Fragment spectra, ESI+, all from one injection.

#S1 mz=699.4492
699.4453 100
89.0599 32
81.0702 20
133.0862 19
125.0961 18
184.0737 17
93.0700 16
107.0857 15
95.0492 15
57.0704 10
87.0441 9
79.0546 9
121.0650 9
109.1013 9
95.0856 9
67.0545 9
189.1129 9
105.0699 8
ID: Formula candidates: C38H67O9S+ (100% of fragment height). The first would be C38H66O9S as [M+H]+. Assuming C38H67O9S+: main product ions: 189.1129 C9H17O4+, 121.0650 C8H9O+, 109.1013 C8H13+, 107.0857 C8H11+, 105.0699 C8H9+, 95.0856 C7H11+, 95.0492 C6H7O+, 93.0700 C7H9+, 87.0441 C4H7O2+, 81.0702 C6H9+, 79.0546 C6H7+, 67.0545 C5H7+, 57.0704 C4H9+. Eluted at 6.3 min.

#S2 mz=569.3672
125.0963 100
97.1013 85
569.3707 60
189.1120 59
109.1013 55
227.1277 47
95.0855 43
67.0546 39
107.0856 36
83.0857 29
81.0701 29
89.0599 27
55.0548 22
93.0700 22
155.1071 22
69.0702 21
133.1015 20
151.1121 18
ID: Formula candidates: C31H53O9+ (100% of fragment height). Assuming C31H53O9+: fragment formulas: 227.1277 C12H19O4+, 189.1120 C9H17O4+, 155.1071 C9H15O2+, 151.1121 C10H15O+, 133.1015 C10H13+, 109.1013 C8H13+, 107.0856 C8H11+, 97.1013 C7H13+, 95.0855 C7H11+, 93.0700 C7H9+, 83.0857 C6H11+, 81.0701 C6H9+, 69.0702 C5H9+, 67.0546 C5H7+, 55.0548 C4H7+. Eluted at 6.3 min.

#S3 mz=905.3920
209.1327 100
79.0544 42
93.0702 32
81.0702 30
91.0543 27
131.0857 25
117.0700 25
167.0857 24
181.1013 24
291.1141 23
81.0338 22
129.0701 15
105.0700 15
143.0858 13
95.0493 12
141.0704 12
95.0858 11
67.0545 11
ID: Small ions: 143.0858 C11H11+, 141.0704 C11H9+, 131.0857 C10H11+, 129.0701 C10H9+, 117.0700 C9H9+, 105.0700 C8H9+, 95.0858 C7H11+, 95.0493 C6H7O+, 93.0702 C7H9+, 91.0543 C7H7+, 81.0702 C6H9+, 81.0338 C5H5O+, 79.0544 C6H7+, 67.0545 C5H7+. Eluted at 6.2 min.

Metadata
Source: Homo sapiens
MS platform: Q Exactive
Preparation in this study: Swabs extracted with 100% water, 50% or 90% ethanol, or 50% or 90% methanol; C18 reversed-phase UHPLC, Q Exactive, positive mode LC-MS/MS.
Run details: swab type: S3; extract: 90% ethanol; material: feces; method: C18 RP-UHPLC Q Exactive positive
Data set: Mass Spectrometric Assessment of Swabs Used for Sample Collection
